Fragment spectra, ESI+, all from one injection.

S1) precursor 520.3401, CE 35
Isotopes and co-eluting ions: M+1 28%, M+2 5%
184.1092 ... 100 <C6H19NO3P+>, 502.3532 ... 53
Annotation?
Tentatively the lipid LPC 18:2 (C26H50NO7P, [M+H]+). This scan alone may not settle the call. Retention time: 39.2 min.

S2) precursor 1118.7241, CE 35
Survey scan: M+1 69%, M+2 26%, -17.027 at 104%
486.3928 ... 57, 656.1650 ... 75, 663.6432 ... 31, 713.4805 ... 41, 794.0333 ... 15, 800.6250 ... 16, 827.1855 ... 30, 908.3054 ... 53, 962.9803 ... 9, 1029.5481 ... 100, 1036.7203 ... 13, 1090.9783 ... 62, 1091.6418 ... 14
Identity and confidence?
Best ion formula, uncertain: C60H96N9O11+. Another ion of the same compound would help confirm this. Some main peaks are unassigned, so the spectrum may be mixed. Retention time: 39.4 min.

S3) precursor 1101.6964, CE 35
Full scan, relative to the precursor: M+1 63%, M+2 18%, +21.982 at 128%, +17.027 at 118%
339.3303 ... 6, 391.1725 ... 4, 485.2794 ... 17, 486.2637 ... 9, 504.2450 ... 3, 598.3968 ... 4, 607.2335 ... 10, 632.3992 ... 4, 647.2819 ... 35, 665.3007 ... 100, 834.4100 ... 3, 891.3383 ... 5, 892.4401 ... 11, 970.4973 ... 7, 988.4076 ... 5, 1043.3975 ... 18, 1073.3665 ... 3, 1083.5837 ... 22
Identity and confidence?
[M+H]+ of C60H92N8O11; a weak lead is Aureobasidin A, CCC(C)C1NC(=O)C2CCCN2C(=O)C(Cc2ccccc2)N(C)C(=O)C(Cc2ccccc2)NC(=O)C(C(C)C)N(C)C(=O)C(C(C)CC)OC(=O)C(C(C)(C)O)N(C)C(=O)C(CC(C)C)NC(=O)C(C(C)C)N(C)C1=O or something close to it. This scan alone may not settle the call. Retention time: 37.1 min.
Ranked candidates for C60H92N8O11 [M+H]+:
  Aureobasidin A, CCC(C)C1NC(=O)C2CCCN2C(=O)C(Cc2ccccc2)N(C)C(=O)C(Cc2ccccc2)NC(=O)C(C(C)C)N(C)C(=O)C(C(C)CC)OC(=O)C(C(C)(C)O)N(C)C(=O)C(CC(C)C)NC(=O)C(C(C)C)N(C)C1=O: 0.52
  CCC(C)C1OC(=O)C(C(C)(C)O)N(C)C(=O)C(CC(C)C)NC(=O)C(C(C)C)N(C)C(=O)C(CC(C)C)NC(=O)C2CCCN2C(=O)C(Cc2ccccc2)N(C)C(=O)C(Cc2ccccc2)NC(=O)C(C(C)C)N(C)C1=O: 0.04
  other: 0.44

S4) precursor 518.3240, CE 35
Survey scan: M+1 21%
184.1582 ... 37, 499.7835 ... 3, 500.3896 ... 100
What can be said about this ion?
Best ion formula, uncertain: C26H49NO7P+. This scan alone may not settle the call. Some main peaks are unassigned, so the spectrum may be mixed. Retention time: 37.5 min.

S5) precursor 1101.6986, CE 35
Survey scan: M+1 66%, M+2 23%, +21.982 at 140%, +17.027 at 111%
339.2924 ... 6, 391.2650 ... 3, 485.3645 ... 17, 486.3092 ... 5, 504.2397 ... 5, 598.2964 ... 3, 607.4352 ... 10, 637.2815 ... 3, 647.2963 ... 32, 665.3870 ... 100, 834.4821 ... 2, 891.3933 ... 7, 892.4774 ... 6 <C46H66N7O11+>, 970.5425 ... 4, 988.4717 ... 4, 1043.4537 ... 24, 1073.5564 ... 3, 1083.6711 ... 29
Annotation?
[M+H]+ of C60H92N8O11; a weak lead is Aureobasidin A, CCC(C)C1NC(=O)C2CCCN2C(=O)C(Cc2ccccc2)N(C)C(=O)C(Cc2ccccc2)NC(=O)C(C(C)C)N(C)C(=O)C(C(C)CC)OC(=O)C(C(C)(C)O)N(C)C(=O)C(CC(C)C)NC(=O)C(C(C)C)N(C)C1=O or something close to it. Retention time: 37.9 min.
Ranked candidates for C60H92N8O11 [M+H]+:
  Aureobasidin A, CCC(C)C1NC(=O)C2CCCN2C(=O)C(Cc2ccccc2)N(C)C(=O)C(Cc2ccccc2)NC(=O)C(C(C)C)N(C)C(=O)C(C(C)CC)OC(=O)C(C(C)(C)O)N(C)C(=O)C(CC(C)C)NC(=O)C(C(C)C)N(C)C1=O: 0.56
  CCC(C)C1OC(=O)C(C(C)(C)O)N(C)C(=O)C(CC(C)C)NC(=O)C(C(C)C)N(C)C(=O)C(CC(C)C)NC(=O)C2CCCN2C(=O)C(Cc2ccccc2)N(C)C(=O)C(Cc2ccccc2)NC(=O)C(C(C)C)N(C)C1=O: 0.12
  CCC(C)C1NC(=O)C2CCCN2C(=O)C(Cc2ccccc2)N(C)C(=O)C(Cc2ccccc2)NC(=O)C(C(C)C)N(C)C(=O)C(C(C)CC)OC(=O)C(C(O)CC)N(C)C(=O)C(CC(C)C)NC(=O)C(C(C)C)N(C)C1=O: 0.05
  CCC(C)C1N=C(O)C2CCCN2C(=O)C(C(O)c2ccccc2)N(C)C(=O)C(Cc2ccccc2)N=C(O)C(C(C)C)N(C)C(=O)C(C(C)CC)OC(=O)C(C(C)C)N(C)C(=O)C(CC(C)C)N=C(O)C(C(C)C)N(C)C1=O: 0.05
  CCC(C)C1NC(=O)C2CCCN2C(=O)C(Cc2ccccc2)N(C)C(=O)C(Cc2ccccc2)NC(=O)C(C(C)C)N(C)C(=O)C(C(C)CC)OC(=O)C(C(C)CO)N(C)C(=O)C(CC(C)C)NC(=O)C(C(C)C)N(C)C1=O: 0.04
  other: 0.18

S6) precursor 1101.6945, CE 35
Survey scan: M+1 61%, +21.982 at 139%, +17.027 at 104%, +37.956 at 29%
339.2863 ... 5, 485.3876 ... 17, 486.2769 ... 8, 504.2091 ... 4, 514.3268 ... 5, 598.4050 ... 4, 607.3195 ... 12, 632.4142 ... 4, 637.2565 ... 4, 647.2731 ... 33, 665.2634 ... 100 <C31H37N8O9+>, 745.3682 ... 3, 891.3660 ... 7, 892.4717 ... 9, 970.5856 ... 8, 988.4596 ... 6, 1043.4277 ... 20, 1083.6716 ... 29
What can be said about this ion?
[M+H]+ of C60H92N8O11; a weak lead is Aureobasidin A, CCC(C)C1NC(=O)C2CCCN2C(=O)C(Cc2ccccc2)N(C)C(=O)C(Cc2ccccc2)NC(=O)C(C(C)C)N(C)C(=O)C(C(C)CC)OC(=O)C(C(C)(C)O)N(C)C(=O)C(CC(C)C)NC(=O)C(C(C)C)N(C)C1=O or something close to it. This scan alone may not settle the call. Retention time: 39.9 min.
Ranked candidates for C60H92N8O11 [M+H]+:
  Aureobasidin A, CCC(C)C1NC(=O)C2CCCN2C(=O)C(Cc2ccccc2)N(C)C(=O)C(Cc2ccccc2)NC(=O)C(C(C)C)N(C)C(=O)C(C(C)CC)OC(=O)C(C(C)(C)O)N(C)C(=O)C(CC(C)C)NC(=O)C(C(C)C)N(C)C1=O: 0.52
  CCC(C)C1OC(=O)C(C(C)(C)O)N(C)C(=O)C(CC(C)C)NC(=O)C(C(C)C)N(C)C(=O)C(CC(C)C)NC(=O)C2CCCN2C(=O)C(Cc2ccccc2)N(C)C(=O)C(Cc2ccccc2)NC(=O)C(C(C)C)N(C)C1=O: 0.07
  CCC(C)C1NC(=O)C2CCCN2C(=O)C(Cc2ccccc2)N(C)C(=O)C(Cc2ccccc2)NC(=O)C(C(C)C)N(C)C(=O)C(C(C)CC)OC(=O)C(C(O)CC)N(C)C(=O)C(CC(C)C)NC(=O)C(C(C)C)N(C)C1=O: 0.03
  other: 0.38

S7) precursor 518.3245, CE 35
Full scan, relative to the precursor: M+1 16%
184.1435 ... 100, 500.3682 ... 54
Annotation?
Best ion formula, uncertain: C26H49NO7P+. This scan alone may not settle the call. Some main peaks are unassigned, so the spectrum may be mixed. Retention time: 37.0 min.

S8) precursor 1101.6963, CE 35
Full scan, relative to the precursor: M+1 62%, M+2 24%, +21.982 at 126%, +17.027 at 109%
339.2227 ... 5, 485.2402 ... 16, 486.2980 ... 6, 504.2332 ... 5, 514.3064 ... 3, 535.3203 ... 3, 607.2611 ... 10, 632.3050 ... 6, 647.3234 ... 28, 665.2843 ... 100, 834.4983 ... 3, 891.4666 ... 7 <C45H63N8O11+>, 892.4725 ... 5, 970.5553 ... 5, 988.5139 ... 3, 1043.3666 ... 23, 1083.0098 ... 4, 1083.6807 ... 25 <C60H91N8O10+>
Annotation?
[M+H]+ of C60H92N8O11; a weak lead is Aureobasidin A, CCC(C)C1NC(=O)C2CCCN2C(=O)C(Cc2ccccc2)N(C)C(=O)C(Cc2ccccc2)NC(=O)C(C(C)C)N(C)C(=O)C(C(C)CC)OC(=O)C(C(C)(C)O)N(C)C(=O)C(CC(C)C)NC(=O)C(C(C)C)N(C)C1=O or something close to it. This scan alone may not settle the call. Retention time: 39.2 min.
Ranked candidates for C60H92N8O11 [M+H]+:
  Aureobasidin A, CCC(C)C1NC(=O)C2CCCN2C(=O)C(Cc2ccccc2)N(C)C(=O)C(Cc2ccccc2)NC(=O)C(C(C)C)N(C)C(=O)C(C(C)CC)OC(=O)C(C(C)(C)O)N(C)C(=O)C(CC(C)C)NC(=O)C(C(C)C)N(C)C1=O: 0.52
  CCC(C)C1OC(=O)C(C(C)(C)O)N(C)C(=O)C(CC(C)C)NC(=O)C(C(C)C)N(C)C(=O)C(CC(C)C)NC(=O)C2CCCN2C(=O)C(Cc2ccccc2)N(C)C(=O)C(Cc2ccccc2)NC(=O)C(C(C)C)N(C)C1=O: 0.04
  other: 0.44

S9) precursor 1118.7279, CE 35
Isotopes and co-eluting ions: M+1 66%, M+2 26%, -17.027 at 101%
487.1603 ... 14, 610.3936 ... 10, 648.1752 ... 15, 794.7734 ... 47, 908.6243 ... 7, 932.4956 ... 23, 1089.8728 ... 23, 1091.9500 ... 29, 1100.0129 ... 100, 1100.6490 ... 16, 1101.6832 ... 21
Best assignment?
Best ion formula, uncertain: C60H96N9O11+. Another ion of the same compound would help confirm this. Some main peaks are unassigned, so the spectrum may be mixed. Retention time: 39.8 min.

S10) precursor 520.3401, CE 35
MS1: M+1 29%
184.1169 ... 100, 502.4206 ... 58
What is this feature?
Best ion formula, uncertain: C26H51NO7P+. This scan alone may not settle the call. Some main peaks are unassigned, so the spectrum may be mixed. Retention time: 39.3 min.

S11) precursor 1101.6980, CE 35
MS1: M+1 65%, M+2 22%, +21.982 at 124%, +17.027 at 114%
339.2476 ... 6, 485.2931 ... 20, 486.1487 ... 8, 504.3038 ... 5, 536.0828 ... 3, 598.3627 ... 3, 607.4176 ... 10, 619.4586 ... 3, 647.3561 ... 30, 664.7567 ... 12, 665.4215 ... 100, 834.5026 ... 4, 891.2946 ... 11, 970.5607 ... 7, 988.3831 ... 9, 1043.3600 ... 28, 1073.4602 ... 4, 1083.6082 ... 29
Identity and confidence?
[M+H]+ of C60H92N8O11; a weak lead is Aureobasidin A, CCC(C)C1NC(=O)C2CCCN2C(=O)C(Cc2ccccc2)N(C)C(=O)C(Cc2ccccc2)NC(=O)C(C(C)C)N(C)C(=O)C(C(C)CC)OC(=O)C(C(C)(C)O)N(C)C(=O)C(CC(C)C)NC(=O)C(C(C)C)N(C)C1=O or something close to it. This scan alone may not settle the call. Retention time: 37.6 min.
Ranked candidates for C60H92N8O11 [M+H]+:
  Aureobasidin A, CCC(C)C1NC(=O)C2CCCN2C(=O)C(Cc2ccccc2)N(C)C(=O)C(Cc2ccccc2)NC(=O)C(C(C)C)N(C)C(=O)C(C(C)CC)OC(=O)C(C(C)(C)O)N(C)C(=O)C(CC(C)C)NC(=O)C(C(C)C)N(C)C1=O: 0.52
  CCC(C)C1OC(=O)C(C(C)(C)O)N(C)C(=O)C(CC(C)C)NC(=O)C(C(C)C)N(C)C(=O)C(CC(C)C)NC(=O)C2CCCN2C(=O)C(Cc2ccccc2)N(C)C(=O)C(Cc2ccccc2)NC(=O)C(C(C)C)N(C)C1=O: 0.07
  CCC(C)C1NC(=O)C2CCCN2C(=O)C(Cc2ccccc2)N(C)C(=O)C(Cc2ccccc2)NC(=O)C(C(C)C)N(C)C(=O)C(C(C)CC)OC(=O)C(C(C)CO)N(C)C(=O)C(CC(C)C)NC(=O)C(C(C)C)N(C)C1=O: 0.04
  CCC(C)C1NC(=O)C2CCCN2C(=O)C(Cc2ccccc2)N(C)C(=O)C(Cc2ccccc2)NC(=O)C(C(C)C)N(C)C(=O)C(C(C)CC)OC(=O)C(C(O)CC)N(C)C(=O)C(CC(C)C)NC(=O)C(C(C)C)N(C)C1=O: 0.03
  other: 0.34

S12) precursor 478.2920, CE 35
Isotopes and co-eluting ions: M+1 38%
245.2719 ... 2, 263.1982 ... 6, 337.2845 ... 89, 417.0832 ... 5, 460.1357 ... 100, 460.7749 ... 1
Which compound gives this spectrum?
Best ion formula, uncertain: C23H45NO7P+. This scan alone may not settle the call. Some main peaks are unassigned, so the spectrum may be mixed. Retention time: 39.5 min.

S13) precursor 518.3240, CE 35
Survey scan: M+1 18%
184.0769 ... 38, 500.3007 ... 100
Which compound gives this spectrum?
Best ion formula, uncertain: C26H49NO7P+. This scan alone may not settle the call. Some main peaks are unassigned, so the spectrum may be mixed. Retention time: 37.5 min.

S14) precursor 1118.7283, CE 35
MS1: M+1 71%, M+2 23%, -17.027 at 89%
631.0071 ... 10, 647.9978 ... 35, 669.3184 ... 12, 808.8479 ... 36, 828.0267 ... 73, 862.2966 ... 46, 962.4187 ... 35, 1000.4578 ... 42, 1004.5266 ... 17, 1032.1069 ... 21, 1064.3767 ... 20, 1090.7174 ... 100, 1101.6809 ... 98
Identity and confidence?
Best ion formula, uncertain: C60H96N9O11+. Another ion of the same compound would help confirm this. Some main peaks are unassigned, so the spectrum may be mixed. Retention time: 40.3 min.

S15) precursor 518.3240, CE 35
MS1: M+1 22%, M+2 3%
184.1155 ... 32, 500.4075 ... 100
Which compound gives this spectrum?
Best ion formula, uncertain: C26H49NO7P+. This scan alone may not settle the call. Some main peaks are unassigned, so the spectrum may be mixed. Retention time: 37.6 min.

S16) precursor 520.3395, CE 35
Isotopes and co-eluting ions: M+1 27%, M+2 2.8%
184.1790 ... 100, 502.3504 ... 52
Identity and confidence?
Best ion formula, uncertain: C26H51NO7P+. This scan alone may not settle the call. Some main peaks are unassigned, so the spectrum may be mixed. Retention time: 39.3 min.

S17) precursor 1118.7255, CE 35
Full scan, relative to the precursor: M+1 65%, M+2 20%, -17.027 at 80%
817.8827 ... 100, 906.6832 ... 93, 1060.6477 ... 52 <C56H86N9O11+>
Identity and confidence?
Best ion formula, uncertain: C60H96N9O11+. Another ion of the same compound would help confirm this. Retention time: 38.3 min.

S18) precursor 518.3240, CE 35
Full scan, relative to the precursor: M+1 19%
184.1714 ... 35 <C11H22NO+>, 500.3088 ... 100 <C26H47NO6P+>
Which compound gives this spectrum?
Best ion formula, uncertain: C26H49NO7P+. This scan alone may not settle the call. Retention time: 37.6 min.

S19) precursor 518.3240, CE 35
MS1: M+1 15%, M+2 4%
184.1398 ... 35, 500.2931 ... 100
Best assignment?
Composition C26H49NO7P+; not identified further. This scan alone may not settle the call. Retention time: 37.6 min.

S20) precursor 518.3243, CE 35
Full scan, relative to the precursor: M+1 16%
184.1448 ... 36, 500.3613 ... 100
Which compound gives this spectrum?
Composition C26H49NO7P+; not identified further. This scan alone may not settle the call. Some main peaks are unassigned, so the spectrum may be mixed. Retention time: 37.6 min.

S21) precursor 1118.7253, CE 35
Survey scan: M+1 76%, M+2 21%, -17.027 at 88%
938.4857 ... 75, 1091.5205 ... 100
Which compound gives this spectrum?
Best ion formula, uncertain: C60H96N9O11+. Another ion of the same compound would help confirm this. Some main peaks are unassigned, so the spectrum may be mixed. Retention time: 37.6 min.

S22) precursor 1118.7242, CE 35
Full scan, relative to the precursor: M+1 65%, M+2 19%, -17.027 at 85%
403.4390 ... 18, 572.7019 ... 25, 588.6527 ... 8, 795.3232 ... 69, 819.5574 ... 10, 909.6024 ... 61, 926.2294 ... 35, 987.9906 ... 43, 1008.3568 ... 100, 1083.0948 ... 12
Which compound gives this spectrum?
Best ion formula, uncertain: C60H96N9O11+. Another ion of the same compound would help confirm this. Some main peaks are unassigned, so the spectrum may be mixed. Retention time: 37.8 min.

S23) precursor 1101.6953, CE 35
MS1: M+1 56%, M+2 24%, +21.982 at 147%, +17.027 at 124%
339.2922 ... 7, 391.1871 ... 4, 485.2395 ... 15, 486.1504 ... 8, 504.2395 ... 3, 514.2712 ... 3, 598.4161 ... 3, 607.2307 ... 10, 632.3594 ... 2, 647.1931 ... 27 <C32H31N4O11+>, 665.2360 ... 100 <C30H33N8O10+>, 745.1941 ... 3, 891.4659 ... 5 <C45H63N8O11+>, 892.3728 ... 7, 970.6259 ... 5, 988.4825 ... 5, 1043.3569 ... 18, 1083.6857 ... 31 <C60H91N8O10+>
What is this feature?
[M+H]+ of C60H92N8O11; a weak lead is Aureobasidin A, CCC(C)C1NC(=O)C2CCCN2C(=O)C(Cc2ccccc2)N(C)C(=O)C(Cc2ccccc2)NC(=O)C(C(C)C)N(C)C(=O)C(C(C)CC)OC(=O)C(C(C)(C)O)N(C)C(=O)C(CC(C)C)NC(=O)C(C(C)C)N(C)C1=O or something close to it. This scan alone may not settle the call. Retention time: 40.2 min.
Ranked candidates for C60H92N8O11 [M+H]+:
  Aureobasidin A, CCC(C)C1NC(=O)C2CCCN2C(=O)C(Cc2ccccc2)N(C)C(=O)C(Cc2ccccc2)NC(=O)C(C(C)C)N(C)C(=O)C(C(C)CC)OC(=O)C(C(C)(C)O)N(C)C(=O)C(CC(C)C)NC(=O)C(C(C)C)N(C)C1=O: 0.52
  CCC(C)C1OC(=O)C(C(C)(C)O)N(C)C(=O)C(CC(C)C)NC(=O)C(C(C)C)N(C)C(=O)C(CC(C)C)NC(=O)C2CCCN2C(=O)C(Cc2ccccc2)N(C)C(=O)C(Cc2ccccc2)NC(=O)C(C(C)C)N(C)C1=O: 0.09
  CCC(C)C1NC(=O)C2CCCN2C(=O)C(Cc2ccccc2)N(C)C(=O)C(Cc2ccccc2)NC(=O)C(C(C)C)N(C)C(=O)C(C(C)CC)OC(=O)C(C(O)CC)N(C)C(=O)C(CC(C)C)NC(=O)C(C(C)C)N(C)C1=O: 0.05
  CCC(C)C1N=C(O)C2CCCN2C(=O)C(C(O)c2ccccc2)N(C)C(=O)C(Cc2ccccc2)N=C(O)C(C(C)C)N(C)C(=O)C(C(C)CC)OC(=O)C(C(C)C)N(C)C(=O)C(CC(C)C)N=C(O)C(C(C)C)N(C)C1=O: 0.03
  other: 0.31

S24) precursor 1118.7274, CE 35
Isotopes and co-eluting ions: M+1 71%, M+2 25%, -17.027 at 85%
324.2346 ... 14, 578.5600 ... 10, 621.5556 ... 29, 635.2972 ... 20, 726.5179 ... 43, 765.6200 ... 20, 793.8549 ... 49, 794.5195 ... 44, 837.5911 ... 35, 956.7261 ... 100, 962.5399 ... 9 <C49H72N9O11+>, 987.6890 ... 90, 1057.2366 ... 46, 1100.7682 ... 79
What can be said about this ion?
Best ion formula, uncertain: C60H96N9O11+. Another ion of the same compound would help confirm this. Retention time: 38.9 min.

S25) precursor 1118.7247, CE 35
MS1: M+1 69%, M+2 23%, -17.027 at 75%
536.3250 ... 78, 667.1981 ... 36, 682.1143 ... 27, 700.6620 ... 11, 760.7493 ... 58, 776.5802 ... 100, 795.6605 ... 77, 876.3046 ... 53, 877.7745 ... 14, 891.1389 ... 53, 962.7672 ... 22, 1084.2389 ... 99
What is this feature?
Best ion formula, uncertain: C60H96N9O11+. Another ion of the same compound would help confirm this. Some main peaks are unassigned, so the spectrum may be mixed. Retention time: 37.3 min.

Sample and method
Source given for the study: Brassica oleracea var. capitata
MS platform: LTQ-FT (Thermo Fisher Scientific)
Sample: cultivar: YR Tenkuu; organism: Brassica oleracea var. capitata; tissue: leaf
Study: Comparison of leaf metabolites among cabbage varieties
